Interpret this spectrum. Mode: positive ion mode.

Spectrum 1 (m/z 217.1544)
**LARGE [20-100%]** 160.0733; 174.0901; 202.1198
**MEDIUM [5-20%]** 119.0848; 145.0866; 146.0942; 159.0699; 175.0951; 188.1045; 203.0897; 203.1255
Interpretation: Low-mass fragments fit 145.0866 C7H13O3+. tR 4.5 min.

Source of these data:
Source given for the study: food metagenome
MS platform: maXis
Preparation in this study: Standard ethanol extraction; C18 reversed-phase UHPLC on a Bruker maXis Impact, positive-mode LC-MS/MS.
This injection: method: C18 RP-UHPLC, positive mode, maXis Impact; material: sumac; extract: ethanol
Title: GFOP - Food - Plate10 complex condiments
